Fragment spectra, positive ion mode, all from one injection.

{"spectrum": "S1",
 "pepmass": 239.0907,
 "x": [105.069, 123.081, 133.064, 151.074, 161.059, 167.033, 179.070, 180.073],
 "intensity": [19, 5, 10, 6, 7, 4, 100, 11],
 "ann": ["C8H9+", "C8H11O+", "C9H9O+", "C9H11O2+ loss of C3H4O3", "C10H9O2+ loss of C2H6O3", "C8H7O4+ loss of C4H8O", "C10H11O3+ loss of C2H4O2", ""]}
Assignment: C12H15O5+; most likely C12H14O5 as [M+H]+. No structure assigned. Confidence 0.86. It comes off at 2.9 min.

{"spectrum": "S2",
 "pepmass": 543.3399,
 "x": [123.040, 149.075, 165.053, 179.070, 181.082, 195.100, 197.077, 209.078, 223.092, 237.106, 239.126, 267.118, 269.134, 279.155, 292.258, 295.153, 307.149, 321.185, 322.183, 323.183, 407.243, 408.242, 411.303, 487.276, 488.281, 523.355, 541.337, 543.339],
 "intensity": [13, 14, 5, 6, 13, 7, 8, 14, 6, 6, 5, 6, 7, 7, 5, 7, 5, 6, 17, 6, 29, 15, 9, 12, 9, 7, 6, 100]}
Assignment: Mass differences fit C4H8 to 487.276. Formula: undetermined. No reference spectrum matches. It comes off at 5.9 min.

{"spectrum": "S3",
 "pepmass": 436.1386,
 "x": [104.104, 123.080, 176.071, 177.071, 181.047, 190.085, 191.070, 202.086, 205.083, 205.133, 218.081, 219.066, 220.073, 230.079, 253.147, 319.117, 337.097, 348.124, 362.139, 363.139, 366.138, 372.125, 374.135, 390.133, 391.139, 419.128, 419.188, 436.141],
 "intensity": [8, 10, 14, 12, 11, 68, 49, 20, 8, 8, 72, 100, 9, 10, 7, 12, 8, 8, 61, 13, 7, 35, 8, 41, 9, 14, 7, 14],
 "ann": ["", "C8H11O+", "", "", "", "C11H12NO2+", "C11H11O3+", "C12H12NO2+", "", "", "C12H12NO3+", "C15H9NO+•", "", "C13H12NO3+", "", "C20H17NO3+•", "", "", "", "", "", "", "C23H20NO4+ loss of CH2O3", "C23H20NO5+ loss of CH2O2", "", "", "", "precursor"]}
Assignment: Ion formula probably C24H22NO7+. Confidence 0.57. It comes off at 3.2 min.

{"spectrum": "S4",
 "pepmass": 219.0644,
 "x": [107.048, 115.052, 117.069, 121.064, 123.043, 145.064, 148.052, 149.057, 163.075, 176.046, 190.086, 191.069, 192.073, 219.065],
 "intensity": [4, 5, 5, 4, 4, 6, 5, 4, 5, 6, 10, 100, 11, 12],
 "ann": ["", "", "C9H9+", "", "", "C10H9O+ loss of C2H2O3", "", "", "C10H11O2+ loss of C2O2", "", "", "C11H11O3+ loss of CO", "", "precursor"]}
Assignment: Ion formula C12H11O4+; adduct and structure open. A better scan would help confirm this. Confidence 0.91. It comes off at 3.3 min.

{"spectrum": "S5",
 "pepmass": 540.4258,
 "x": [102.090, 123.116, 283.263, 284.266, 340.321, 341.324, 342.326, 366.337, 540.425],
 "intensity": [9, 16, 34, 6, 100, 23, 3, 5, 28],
 "ann": ["C5H12NO+", "C9H15+", "C18H35O2+", "", "C21H42NO2+", "", "", "", "precursor"]}
Assignment: C31H58NO6+; most likely C31H57NO6 as [M+H]+. No structure assigned. Confidence 0.81. It comes off at 5.3 min.
Candidates for C31H57NO6 [M+H]+, with the chance of each: 23% CCCCCCCCCCCCCCCC(=O)OCCN1C(C)(C)CC(OC(=O)CCC(=O)O)CC1(C)C (in silico); 77% not listed

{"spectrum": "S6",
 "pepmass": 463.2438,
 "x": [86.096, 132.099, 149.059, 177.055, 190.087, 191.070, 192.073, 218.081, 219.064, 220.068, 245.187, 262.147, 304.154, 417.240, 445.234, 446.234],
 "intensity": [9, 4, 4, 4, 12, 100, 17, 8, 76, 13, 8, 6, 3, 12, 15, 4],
 "ann": ["C5H12N+", "", "", "", "", "C11H11O3+", "", "C12H12NO3+", "C12H11O4+", "", "", "", "", "", "", ""]}
Assignment: Ion formula probably C24H35N2O7+. Another ion of the same compound would help confirm this. Confidence 0.63. It comes off at 3.6 min.

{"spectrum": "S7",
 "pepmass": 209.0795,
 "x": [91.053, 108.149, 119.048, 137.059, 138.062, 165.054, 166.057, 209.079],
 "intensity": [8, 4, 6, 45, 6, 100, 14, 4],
 "ann": ["", "", "C8H7O+ loss of C3H6O3", "", "", "C9H9O3+ loss of C2H4O", "", ""]}
Assignment: Ion formula probably C11H13O4+. Possibly formed in the source. Confidence 0.72. It comes off at 3.2 min.

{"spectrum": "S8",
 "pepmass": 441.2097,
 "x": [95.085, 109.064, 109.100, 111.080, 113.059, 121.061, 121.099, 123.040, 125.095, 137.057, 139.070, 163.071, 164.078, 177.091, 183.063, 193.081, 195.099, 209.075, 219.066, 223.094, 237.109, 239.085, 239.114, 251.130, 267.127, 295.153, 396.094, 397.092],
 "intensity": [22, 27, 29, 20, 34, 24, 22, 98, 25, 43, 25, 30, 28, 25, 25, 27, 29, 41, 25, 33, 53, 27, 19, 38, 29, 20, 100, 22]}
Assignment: Fragments with one fitting formula: 125.095 C8H13O+, 109.100 C8H13+, 95.085 C7H11+. Formula: undetermined. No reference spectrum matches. It comes off at 5.7 min.

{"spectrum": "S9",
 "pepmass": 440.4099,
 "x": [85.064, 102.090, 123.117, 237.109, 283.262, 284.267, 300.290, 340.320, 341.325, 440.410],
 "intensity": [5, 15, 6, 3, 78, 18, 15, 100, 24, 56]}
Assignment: Tentative formulas, best first: C27H54NO3+ (69% of fragment height). If right, neutral C27H53NO3, [M+H]+. Under C27H54NO3+: peaks explained: 340.320 C21H42NO2+, 300.290 C18H38NO2+, 283.262 C18H35O2+, 123.117 C9H15+, 102.090 C5H12NO+, 85.064 C5H9O+. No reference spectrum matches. It comes off at 5.2 min.

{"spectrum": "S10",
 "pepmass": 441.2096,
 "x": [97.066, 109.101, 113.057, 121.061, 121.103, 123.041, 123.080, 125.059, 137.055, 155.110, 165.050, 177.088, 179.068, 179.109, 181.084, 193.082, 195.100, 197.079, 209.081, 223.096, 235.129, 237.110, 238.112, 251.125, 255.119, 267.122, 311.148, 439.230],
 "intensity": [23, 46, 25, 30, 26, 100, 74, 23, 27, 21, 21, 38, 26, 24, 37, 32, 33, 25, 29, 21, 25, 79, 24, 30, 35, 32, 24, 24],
 "ann": ["", "C8H13+", "C4H10NaO2+", "C6H10NaO+", "", "", "C8H11O+", "C7H9O2+", "", "", "", "C9H14NaO2+", "C8H12NaO3+", "", "", "C9H14NaO3+", "C11H15O3+", "C10H13O4+", "", "C12H15O4+", "C12H20NaO3+", "", "", "C14H19O4+", "C11H20NaO5+", "C14H19O5+", "C16H23O6+", ""]}
Assignment: C20H34NaO9+; most likely C20H34O9 as [M+Na]+. No structure assigned. A better scan would help confirm this. Confidence 0.78. It comes off at 6.0 min.

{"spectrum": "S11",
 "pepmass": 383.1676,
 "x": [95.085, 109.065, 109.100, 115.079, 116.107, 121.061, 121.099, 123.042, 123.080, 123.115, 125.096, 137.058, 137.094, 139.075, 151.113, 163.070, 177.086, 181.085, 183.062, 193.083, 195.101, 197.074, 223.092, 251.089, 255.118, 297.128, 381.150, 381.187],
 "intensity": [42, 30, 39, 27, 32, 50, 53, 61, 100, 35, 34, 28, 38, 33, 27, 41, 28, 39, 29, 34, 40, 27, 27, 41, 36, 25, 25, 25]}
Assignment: Ion formula probably C19H27O8+. A better scan would help confirm this. Some main peaks are unassigned, so the spectrum may be mixed. It comes off at 5.6 min.

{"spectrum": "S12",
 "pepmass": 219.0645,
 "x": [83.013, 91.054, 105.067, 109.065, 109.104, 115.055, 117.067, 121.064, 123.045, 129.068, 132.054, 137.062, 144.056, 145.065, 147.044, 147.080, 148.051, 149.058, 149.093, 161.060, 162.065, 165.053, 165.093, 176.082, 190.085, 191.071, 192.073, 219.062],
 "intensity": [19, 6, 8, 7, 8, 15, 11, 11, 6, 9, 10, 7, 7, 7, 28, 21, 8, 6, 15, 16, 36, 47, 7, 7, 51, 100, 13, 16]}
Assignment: Ion formula probably C12H11O4+. It comes off at 3.5 min.

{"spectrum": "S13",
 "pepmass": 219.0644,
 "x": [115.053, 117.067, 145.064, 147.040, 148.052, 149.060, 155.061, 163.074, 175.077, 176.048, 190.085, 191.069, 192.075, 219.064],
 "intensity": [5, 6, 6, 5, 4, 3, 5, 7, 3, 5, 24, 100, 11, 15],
 "ann": ["C9H7+", "", "C10H9O+ loss of C2H2O3", "", "", "", "", "C10H11O2+ loss of C2O2", "", "", "", "C11H11O3+ loss of CO", "", "precursor"]}
Assignment: Ion formula C12H11O4+; adduct and structure open. A better scan would help confirm this. Confidence 0.92. It comes off at 3.3 min.

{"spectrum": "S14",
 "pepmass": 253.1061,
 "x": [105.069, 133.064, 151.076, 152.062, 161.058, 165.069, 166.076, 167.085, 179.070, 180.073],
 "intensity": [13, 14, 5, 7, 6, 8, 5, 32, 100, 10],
 "ann": ["C8H9+", "C9H9O+", "", "", "C10H9O2+ loss of C3H8O3", "", "", "", "C10H11O3+ loss of C3H6O2", ""]}
Assignment: C13H17O5+; most likely C13H16O5 as [M+H]+. No structure assigned. Confidence 0.89. It comes off at 3.4 min.

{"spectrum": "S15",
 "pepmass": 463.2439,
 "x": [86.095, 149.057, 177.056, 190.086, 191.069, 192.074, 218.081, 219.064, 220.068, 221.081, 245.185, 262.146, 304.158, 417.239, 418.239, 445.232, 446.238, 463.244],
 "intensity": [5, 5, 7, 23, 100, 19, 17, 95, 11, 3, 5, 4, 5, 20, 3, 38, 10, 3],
 "ann": ["C5H12N+", "", "", "C11H12NO2+", "C11H11O3+", "", "C12H12NO3+", "C12H11O4+", "", "", "C12H25N2O3+", "", "", "", "", "C24H33N2O6+ loss of H2O", "", "precursor"]}
Assignment: Ion formula probably C24H35N2O7+. Another ion of the same compound would help confirm this. Confidence 0.57. It comes off at 3.6 min.

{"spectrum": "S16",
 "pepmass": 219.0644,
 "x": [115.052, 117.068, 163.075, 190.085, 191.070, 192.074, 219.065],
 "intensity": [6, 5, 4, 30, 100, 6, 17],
 "ann": ["", "C9H9+", "", "", "C11H11O3+ loss of CO", "", "precursor"]}
Assignment: Ion formula C12H11O4+; adduct and structure open. A better scan would help confirm this. Confidence 0.97. It comes off at 3.2 min.

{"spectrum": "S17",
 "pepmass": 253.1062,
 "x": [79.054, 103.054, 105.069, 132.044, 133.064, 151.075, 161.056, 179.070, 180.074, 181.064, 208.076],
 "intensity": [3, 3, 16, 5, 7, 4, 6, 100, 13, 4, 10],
 "ann": ["", "", "C8H9+", "", "C9H9O+", "C9H11O2+", "", "C10H11O3+ loss of C3H6O2", "", "", ""]}
Assignment: C13H17O5+; most likely C13H16O5 as [M+H]+. No structure assigned. Confidence 0.88. It comes off at 3.5 min.

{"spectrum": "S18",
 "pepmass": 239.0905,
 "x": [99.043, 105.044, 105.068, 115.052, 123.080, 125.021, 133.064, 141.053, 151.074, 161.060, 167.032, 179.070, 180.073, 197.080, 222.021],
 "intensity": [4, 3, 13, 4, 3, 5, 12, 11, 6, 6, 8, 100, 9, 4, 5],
 "ann": ["", "", "C8H9+", "", "", "", "C9H9O+", "C7H9O3+ loss of C5H6O2", "C9H11O2+ loss of C3H4O3", "", "C8H7O4+ loss of C4H8O", "C10H11O3+ loss of C2H4O2", "", "C10H13O4+ loss of C2H2O", ""]}
Assignment: C12H15O5+; most likely C12H14O5 as [M+H]+. No structure assigned. Confidence 0.87. It comes off at 2.8 min.

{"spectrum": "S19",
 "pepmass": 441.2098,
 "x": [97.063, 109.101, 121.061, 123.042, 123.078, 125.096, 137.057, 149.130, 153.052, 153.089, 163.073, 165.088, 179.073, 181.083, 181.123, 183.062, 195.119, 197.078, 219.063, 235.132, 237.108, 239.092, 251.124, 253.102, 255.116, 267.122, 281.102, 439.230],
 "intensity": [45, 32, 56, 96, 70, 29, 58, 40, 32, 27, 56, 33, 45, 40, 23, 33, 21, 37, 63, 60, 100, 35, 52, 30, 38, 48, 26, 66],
 "ann": ["", "C8H13+", "C6H10NaO+", "", "", "C8H13O+", "", "", "C6H10NaO3+", "", "C8H12NaO2+", "C8H14NaO2+", "", "", "", "C7H12NaO4+", "", "", "C12H11O4+", "C14H19O3+", "", "", "C12H20NaO4+", "", "", "C14H19O5+", "", ""]}
Assignment: Ion formula probably C20H34NaO9+. A better scan would help confirm this. Confidence 0.73. It comes off at 5.6 min.

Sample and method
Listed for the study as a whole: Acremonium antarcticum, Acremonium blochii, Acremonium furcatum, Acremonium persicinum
Mass spectrometer: impact HD
Preparation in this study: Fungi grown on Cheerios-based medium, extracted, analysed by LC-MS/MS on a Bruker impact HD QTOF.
Medium: Cheerios-based medium
Method: LC-MS/MS, Bruker impact HD
Title: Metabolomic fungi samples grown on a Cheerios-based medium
